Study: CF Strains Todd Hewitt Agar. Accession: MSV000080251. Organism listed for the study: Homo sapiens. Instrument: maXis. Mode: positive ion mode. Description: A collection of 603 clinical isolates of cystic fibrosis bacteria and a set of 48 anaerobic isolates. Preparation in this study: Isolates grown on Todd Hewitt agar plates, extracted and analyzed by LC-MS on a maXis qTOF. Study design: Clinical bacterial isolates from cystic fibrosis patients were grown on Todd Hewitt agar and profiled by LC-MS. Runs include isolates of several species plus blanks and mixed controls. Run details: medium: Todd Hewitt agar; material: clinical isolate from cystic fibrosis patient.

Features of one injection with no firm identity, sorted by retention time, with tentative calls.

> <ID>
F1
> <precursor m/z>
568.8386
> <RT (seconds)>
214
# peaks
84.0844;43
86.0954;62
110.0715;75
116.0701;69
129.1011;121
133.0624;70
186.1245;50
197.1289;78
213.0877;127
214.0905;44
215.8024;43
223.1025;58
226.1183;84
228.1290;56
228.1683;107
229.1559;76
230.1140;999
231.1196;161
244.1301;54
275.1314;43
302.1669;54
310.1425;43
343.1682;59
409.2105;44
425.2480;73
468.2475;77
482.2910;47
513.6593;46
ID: Fragments with one fitting formula: 116.0701 C5H10NO2+, 86.0954 C5H12N+. No formula scored well. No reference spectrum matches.

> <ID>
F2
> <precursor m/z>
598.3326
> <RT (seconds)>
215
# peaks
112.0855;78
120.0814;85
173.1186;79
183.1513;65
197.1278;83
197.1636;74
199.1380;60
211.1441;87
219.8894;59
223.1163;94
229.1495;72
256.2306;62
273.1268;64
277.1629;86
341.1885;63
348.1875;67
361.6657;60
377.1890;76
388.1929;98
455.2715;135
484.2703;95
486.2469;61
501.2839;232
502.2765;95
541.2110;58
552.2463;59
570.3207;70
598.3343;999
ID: Fragments with one fitting formula: 120.0814 C8H10N+. Commonly read as 120.0814 (phenylalanine immonium), though other structures fit. No formula scored well. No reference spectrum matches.

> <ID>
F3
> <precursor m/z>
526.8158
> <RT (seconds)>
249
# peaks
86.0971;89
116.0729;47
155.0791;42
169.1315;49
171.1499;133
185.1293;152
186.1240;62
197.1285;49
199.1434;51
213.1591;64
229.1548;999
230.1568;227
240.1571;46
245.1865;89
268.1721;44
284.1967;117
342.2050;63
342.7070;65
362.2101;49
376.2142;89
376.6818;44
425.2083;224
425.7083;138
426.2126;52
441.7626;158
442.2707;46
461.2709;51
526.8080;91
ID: Fragments with one fitting formula: 171.1499 C9H19N2O+, 86.0971 C5H12N+. No formula scored well. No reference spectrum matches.

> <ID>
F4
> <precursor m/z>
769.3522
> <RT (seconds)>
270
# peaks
86.0966;143 (C5H12N+)
90.8770;115
136.0762;133 (C8H10NO+)
152.0668;108
195.1151;93
226.1123;169 (C5H16N5O5+)
227.0987;96
228.1304;175
229.1533;178
230.1165;181 (C14H16NO2+)
263.1478;108
298.1862;119
340.1660;121
411.2513;103
418.7472;98
452.1259;106
473.2758;326
474.2801;144
523.0180;105
551.6174;98
552.2900;99
555.7712;103
607.2632;106
611.8013;106
638.3016;124
672.3113;105
694.3714;102
769.3528;999 (C39H50N6NaO9+ (precursor))
ID: Likely formula C39H50N6O9 ([M+Na]+, ion C39H50N6NaO9+). Another ion of the same compound would help confirm this.
